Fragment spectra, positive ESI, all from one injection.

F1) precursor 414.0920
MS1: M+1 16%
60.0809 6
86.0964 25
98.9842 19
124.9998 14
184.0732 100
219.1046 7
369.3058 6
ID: Fragments with one fitting formula: 86.0964 C5H12N+, 60.0809 C3H10N+. Retention time: 9.2 min. Energy setting: 57.

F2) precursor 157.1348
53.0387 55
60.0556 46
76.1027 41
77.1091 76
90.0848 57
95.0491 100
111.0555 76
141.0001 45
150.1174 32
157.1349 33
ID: Fragments with one fitting formula: 53.0387 C4H5+. Retention time: 9.3 min. Energy setting: 57.

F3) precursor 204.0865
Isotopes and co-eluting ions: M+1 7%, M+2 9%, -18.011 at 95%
60.0446 13 C2H6NO+
68.0495 8 C4H6N+
84.0442 15 C4H6NO+
96.0444 39 C5H6NO+
98.0601 22 C5H8NO+
126.0548 30 C6H8NO2+
138.0550 100 C7H8NO2+
144.0655 51 C6H10NO3+
168.0654 19 C8H10NO3+
186.0758 18 C8H12NO4+
ID: Likely N-acetylglucosamine, CC(=O)NC1C(O)OC(CO)C(O)C1O or a close isomer (C8H15NO6, [M+H-H2O]+). Retention time: 9.4 min. Energy setting: 57.
Chance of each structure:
N-acetylglucosamine, CC(=O)NC1C(O)OC(CO)C(O)C1O as [M+H-H2O]+ 14%
N-Acetyl-D-Mannosamine, CC(=O)NC(C=O)C(O)C(O)C(O)CO as [M+H-H2O]+ 12%
CC(=O)NC1C2OCC(O2)C(O)C1O as [M+H]+ 10%
CC(=O)NC1C(O)C(O)OC(CO)C1O as [M+H-H2O]+ 4%
none of these 60%

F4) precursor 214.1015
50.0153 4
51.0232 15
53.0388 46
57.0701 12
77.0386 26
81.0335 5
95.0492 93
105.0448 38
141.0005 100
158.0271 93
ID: Composition C8H13N4O3+; not identified further. Class: Carboxylic acids and derivatives. The selected precursor is its M+1 isotope peak. The spectrum may be mixed. Retention time: 9.6 min. Energy setting: 57.

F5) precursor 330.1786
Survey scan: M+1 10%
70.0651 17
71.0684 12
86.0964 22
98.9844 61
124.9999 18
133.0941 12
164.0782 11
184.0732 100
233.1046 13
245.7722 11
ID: Fragments with one fitting formula: 86.0964 C5H12N+, 70.0651 C4H8N+. Ranked ion formulas (unconfirmed): C16H25N3NaO3+, score 0.11. Retention time: 9.6 min. Energy setting: 57.

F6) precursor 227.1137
83.0603 20 C4H7N2+
93.0447 16 C5H5N2+
95.0605 6 C5H7N2+
98.9840 10
100.9885 5
110.0712 100 C5H8N3+
156.0767 70 C6H10N3O2+
181.1071 11
209.1034 14 C9H13N4O2+
227.1145 39 precursor
ID: [M+H]+ of C9H14N4O3; a weak lead is Alanylhistidine, CC(N)C(=O)NC(Cc1cnc[nH]1)C(=O)O or something close to it. Class: Carboxylic acids and derivatives. Retention time: 9.6 min. Energy setting: 57.
Chance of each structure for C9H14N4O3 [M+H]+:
Alanylhistidine, CC(N)C(=O)NC(Cc1cnc[nH]1)C(=O)O 63%
2,5-diamino-3-(1H-imidazol-5-yl)-4-oxohexanoic acid, CC(N)C(=O)C(c1cnc[nH]1)C(N)C(=O)O 6%
none of these 31%

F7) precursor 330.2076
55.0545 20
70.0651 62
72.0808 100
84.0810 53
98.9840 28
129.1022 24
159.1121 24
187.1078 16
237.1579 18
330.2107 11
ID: Fragments with one fitting formula: 129.1022 C6H13N2O+, 84.0810 C5H10N+, 72.0808 C4H10N+, 70.0651 C4H8N+, 55.0545 C4H7+. Retention time: 10.0 min. Energy setting: 57.

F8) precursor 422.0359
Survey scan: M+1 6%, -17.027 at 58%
69.0334 5 C4H5O+
70.0652 3
87.8921 2
97.0284 100 C5H5O2+
274.9740 3
292.9852 3
307.0335 3
374.1615 3
377.4333 3
405.0069 7
ID: [M+NH4]+ of C9H14N2O12P2, probably Uridine 5'-diphosphate, O=c1ccn(C2OC(COP(=O)(O)OP(=O)(O)O)C(O)C2O)c(=O)[nH]1. Class: Pyrimidine nucleotides. Retention time: 10.0 min. Energy setting: 57.
Chance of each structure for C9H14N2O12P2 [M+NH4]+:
Uridine 5'-diphosphate, O=c1ccn(C2OC(COP(=O)(O)OP(=O)(O)O)C(O)C2O)c(=O)[nH]1 84%
none of these 16%

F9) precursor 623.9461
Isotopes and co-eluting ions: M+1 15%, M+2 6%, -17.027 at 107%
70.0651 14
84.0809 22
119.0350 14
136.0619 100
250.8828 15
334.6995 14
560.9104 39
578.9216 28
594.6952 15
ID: Fragments with one fitting formula: 136.0619 C5H6N5+, 119.0350 C5H3N4+, 84.0809 C5H10N+, 70.0651 C4H8N+. Ranked ion formulas (unconfirmed): C16H12N5O16P2S+, score 0.10. Retention time: 10.4 min. Energy setting: 57.

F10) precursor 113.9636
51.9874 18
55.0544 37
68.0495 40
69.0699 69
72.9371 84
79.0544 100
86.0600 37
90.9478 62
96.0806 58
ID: Reads as iron adduct ion (FeC2H4NO+). The spectrum may be mixed. Retention time: 11.2 min. Energy setting: 57.

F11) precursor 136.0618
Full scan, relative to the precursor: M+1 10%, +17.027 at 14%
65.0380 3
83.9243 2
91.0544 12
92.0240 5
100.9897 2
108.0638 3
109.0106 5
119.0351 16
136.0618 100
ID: Composition C5H6N5+; not identified further. Retention time: 11.6 min. Energy setting: 57.

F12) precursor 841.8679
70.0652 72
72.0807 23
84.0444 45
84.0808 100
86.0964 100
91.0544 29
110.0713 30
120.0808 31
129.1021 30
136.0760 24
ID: Fragments with one fitting formula: 136.0760 C8H10NO+, 129.1021 C6H13N2O+, 120.0808 C8H10N+, 110.0713 C5H8N3+, 91.0544 C7H7+, 86.0964 C5H12N+, 84.0808 C5H10N+, 84.0444 C4H6NO+, 72.0807 C4H10N+, 70.0652 C4H8N+. The spectrum may be mixed. Retention time: 12.0 min. Energy setting: 57.

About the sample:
Source: Homo sapiens
MS platform: Thermo Q Exactive HF hybrid Orbitrap
Treatment: mock infection (DMEM only)
Time: 4 days
Strain: A549
Material: A549 cells
Sample metadata: genotype: Human
Dataset: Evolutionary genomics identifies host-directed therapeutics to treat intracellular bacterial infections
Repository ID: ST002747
